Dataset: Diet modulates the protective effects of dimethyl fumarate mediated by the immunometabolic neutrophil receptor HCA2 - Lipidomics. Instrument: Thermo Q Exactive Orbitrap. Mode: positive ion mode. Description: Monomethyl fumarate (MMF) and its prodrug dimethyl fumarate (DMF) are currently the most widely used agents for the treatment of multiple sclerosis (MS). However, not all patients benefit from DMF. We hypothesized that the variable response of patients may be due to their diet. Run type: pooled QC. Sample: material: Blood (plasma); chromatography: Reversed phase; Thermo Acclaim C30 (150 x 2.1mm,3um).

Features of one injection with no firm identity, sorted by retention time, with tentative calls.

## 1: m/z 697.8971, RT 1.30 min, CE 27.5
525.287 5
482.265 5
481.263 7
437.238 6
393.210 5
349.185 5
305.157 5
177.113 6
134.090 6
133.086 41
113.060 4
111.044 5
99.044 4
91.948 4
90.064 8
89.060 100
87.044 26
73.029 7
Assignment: No annotation. The spectrum may be mixed.

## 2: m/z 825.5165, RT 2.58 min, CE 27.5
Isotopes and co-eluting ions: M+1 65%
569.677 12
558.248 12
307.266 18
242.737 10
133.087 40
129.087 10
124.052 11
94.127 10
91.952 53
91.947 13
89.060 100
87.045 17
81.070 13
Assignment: Unknown.

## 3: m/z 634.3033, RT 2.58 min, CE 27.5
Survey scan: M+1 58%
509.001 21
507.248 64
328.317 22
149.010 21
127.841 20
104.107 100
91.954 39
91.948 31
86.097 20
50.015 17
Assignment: Not annotated.

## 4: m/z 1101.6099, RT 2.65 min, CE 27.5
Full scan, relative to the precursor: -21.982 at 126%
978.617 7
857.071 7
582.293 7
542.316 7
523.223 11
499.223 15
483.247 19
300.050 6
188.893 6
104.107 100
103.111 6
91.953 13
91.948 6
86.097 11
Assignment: Unassigned.

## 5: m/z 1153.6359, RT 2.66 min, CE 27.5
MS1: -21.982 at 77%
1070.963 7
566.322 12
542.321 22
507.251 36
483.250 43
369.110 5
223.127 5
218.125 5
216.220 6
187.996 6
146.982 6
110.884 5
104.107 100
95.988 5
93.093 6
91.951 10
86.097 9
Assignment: Unknown.

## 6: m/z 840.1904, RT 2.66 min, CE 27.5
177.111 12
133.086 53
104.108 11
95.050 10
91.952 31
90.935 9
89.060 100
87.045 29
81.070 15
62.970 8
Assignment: No annotation.

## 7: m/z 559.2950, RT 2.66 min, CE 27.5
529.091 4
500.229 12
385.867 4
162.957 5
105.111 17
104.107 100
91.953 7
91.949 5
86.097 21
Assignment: Not annotated.

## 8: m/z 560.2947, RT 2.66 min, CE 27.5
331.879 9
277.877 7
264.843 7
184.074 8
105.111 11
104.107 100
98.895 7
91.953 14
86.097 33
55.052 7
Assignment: Unassigned.

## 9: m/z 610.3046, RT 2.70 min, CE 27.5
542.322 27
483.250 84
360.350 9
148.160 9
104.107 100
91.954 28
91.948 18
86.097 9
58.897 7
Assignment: Formula candidates: C27H48NO14+ (67% of fragment height).

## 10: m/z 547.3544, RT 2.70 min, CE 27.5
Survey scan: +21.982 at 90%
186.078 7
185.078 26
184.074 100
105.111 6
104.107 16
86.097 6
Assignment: Formula candidates: C27H52N2O7P+ (81% of fragment height).

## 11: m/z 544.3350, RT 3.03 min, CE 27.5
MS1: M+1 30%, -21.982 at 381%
544.340 9 precursor
485.266 41 C23H43NaO7P+ (loss of C3H9N)
361.271 4 C21H38NaO3+
339.290 43
184.074 35
146.982 100 C2H5NaO4P+
104.107 27 C5H14NO+
86.097 29 C5H12N+
Assignment: Tentative composition C26H52NNaO7P+. Confidence 0.81.

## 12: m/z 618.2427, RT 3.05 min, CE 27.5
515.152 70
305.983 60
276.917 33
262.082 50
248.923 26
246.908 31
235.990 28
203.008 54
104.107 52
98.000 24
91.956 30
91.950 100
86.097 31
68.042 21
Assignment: No confident match or formula.

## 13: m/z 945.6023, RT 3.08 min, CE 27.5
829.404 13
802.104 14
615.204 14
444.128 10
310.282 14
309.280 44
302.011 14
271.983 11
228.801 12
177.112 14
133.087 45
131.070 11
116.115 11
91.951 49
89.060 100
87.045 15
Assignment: Not annotated. The spectrum may be mixed.

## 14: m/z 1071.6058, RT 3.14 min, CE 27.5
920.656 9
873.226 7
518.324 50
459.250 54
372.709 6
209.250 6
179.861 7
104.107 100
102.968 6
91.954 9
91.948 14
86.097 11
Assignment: No annotation.

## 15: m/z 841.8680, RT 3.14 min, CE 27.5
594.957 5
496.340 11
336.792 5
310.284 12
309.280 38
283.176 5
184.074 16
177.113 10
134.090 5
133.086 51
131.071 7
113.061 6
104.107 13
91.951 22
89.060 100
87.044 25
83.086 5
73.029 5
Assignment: No confident match or formula.

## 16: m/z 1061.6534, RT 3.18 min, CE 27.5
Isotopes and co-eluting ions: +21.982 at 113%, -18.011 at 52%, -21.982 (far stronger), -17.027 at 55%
518.322 18
507.252 10
485.268 10
459.250 42
409.401 10
263.206 9
146.982 10 C2H5NaO4P+
104.107 100 C5H14NO+
91.954 19
91.948 12
86.097 15 C5H12N+
Assignment: A weak lead: LPC 18:2, C26H50NO7P, [2M+Na]+. This ion alone may not settle the call. Confidence 0.66.

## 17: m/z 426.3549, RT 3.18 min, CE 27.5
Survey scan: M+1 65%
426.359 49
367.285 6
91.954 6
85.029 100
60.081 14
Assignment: Not annotated.

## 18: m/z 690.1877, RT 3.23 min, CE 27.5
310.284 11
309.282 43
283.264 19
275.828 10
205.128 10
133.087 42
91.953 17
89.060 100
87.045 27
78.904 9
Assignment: Unassigned.

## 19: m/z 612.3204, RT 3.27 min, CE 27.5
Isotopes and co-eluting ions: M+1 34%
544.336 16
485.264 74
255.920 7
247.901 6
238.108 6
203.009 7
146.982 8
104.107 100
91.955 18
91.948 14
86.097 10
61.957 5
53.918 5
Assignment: Not annotated.

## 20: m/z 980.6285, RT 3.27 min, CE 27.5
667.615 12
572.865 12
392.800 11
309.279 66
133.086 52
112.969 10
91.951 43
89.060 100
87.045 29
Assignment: Not annotated.

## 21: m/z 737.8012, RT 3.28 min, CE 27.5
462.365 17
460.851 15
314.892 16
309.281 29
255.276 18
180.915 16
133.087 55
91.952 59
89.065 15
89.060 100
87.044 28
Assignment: Unassigned.

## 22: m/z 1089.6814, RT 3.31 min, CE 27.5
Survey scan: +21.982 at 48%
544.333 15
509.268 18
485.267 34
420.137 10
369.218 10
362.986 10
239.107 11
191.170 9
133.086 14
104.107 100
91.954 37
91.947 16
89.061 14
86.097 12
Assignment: No confident match or formula.

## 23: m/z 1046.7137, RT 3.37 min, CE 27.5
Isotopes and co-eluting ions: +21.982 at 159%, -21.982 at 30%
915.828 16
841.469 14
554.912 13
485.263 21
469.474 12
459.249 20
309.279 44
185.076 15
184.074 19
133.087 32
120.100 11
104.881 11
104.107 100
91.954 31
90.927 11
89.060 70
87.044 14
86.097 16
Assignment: No confident match or formula.

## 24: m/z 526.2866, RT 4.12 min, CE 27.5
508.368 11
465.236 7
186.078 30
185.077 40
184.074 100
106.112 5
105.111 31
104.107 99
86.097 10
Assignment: Unknown. The spectrum may be mixed.

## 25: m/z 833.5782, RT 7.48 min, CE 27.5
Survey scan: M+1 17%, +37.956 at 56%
328.139 4
186.079 25
185.078 30
184.074 100 C5H15NO4P+
91.954 4
91.949 4
Assignment: Tentative composition C47H82N2O8P+. This ion alone may not settle the call. Confidence 0.67.
